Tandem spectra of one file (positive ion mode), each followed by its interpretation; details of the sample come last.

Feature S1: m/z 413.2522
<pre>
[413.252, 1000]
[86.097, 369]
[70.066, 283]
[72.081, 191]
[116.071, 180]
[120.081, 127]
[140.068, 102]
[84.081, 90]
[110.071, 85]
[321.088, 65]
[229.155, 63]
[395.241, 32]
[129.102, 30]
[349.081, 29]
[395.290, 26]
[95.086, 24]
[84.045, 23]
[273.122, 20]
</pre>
By mass alone: 120.081 C8H10N+, 116.071 C5H10NO2+, 95.086 C7H11+, 86.097 C5H12N+, 84.081 C5H10N+, 84.045 C4H6NO+, 72.081 C4H10N+, 70.066 C4H8N+. RT 147 s.

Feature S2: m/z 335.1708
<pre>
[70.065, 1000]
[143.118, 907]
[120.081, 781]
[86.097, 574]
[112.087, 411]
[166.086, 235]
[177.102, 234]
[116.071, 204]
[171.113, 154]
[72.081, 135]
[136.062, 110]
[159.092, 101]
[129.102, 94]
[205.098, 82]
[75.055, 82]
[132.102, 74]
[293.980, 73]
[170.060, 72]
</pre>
Candidate ion formulas, none certain: C16H23N4O4+ (score 0.22, explains 94%). By mass alone: 159.092 C10H11N2+, 120.081 C8H10N+, 116.071 C5H10NO2+, 86.097 C5H12N+, 75.055 C2H7N2O+, 72.081 C4H10N+, 70.065 C4H8N+. RT 147 s.

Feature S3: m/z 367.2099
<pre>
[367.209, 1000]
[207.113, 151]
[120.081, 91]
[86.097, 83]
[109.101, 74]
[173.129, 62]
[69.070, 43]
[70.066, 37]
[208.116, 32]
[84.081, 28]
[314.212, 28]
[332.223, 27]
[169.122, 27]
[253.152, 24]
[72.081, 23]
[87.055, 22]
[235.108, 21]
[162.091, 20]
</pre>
By mass alone: 120.081 C8H10N+, 109.101 C8H13+, 87.055 C3H7N2O+, 86.097 C5H12N+, 84.081 C5H10N+, 72.081 C4H10N+, 70.066 C4H8N+, 69.070 C5H9+. RT 146 s.

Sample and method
Organism: Mus musculus
Acquired on: Q Exactive
Strain: C57BL/6N
Method: C18 UHPLC, Q Exactive, positive mode
Material: feces
Study: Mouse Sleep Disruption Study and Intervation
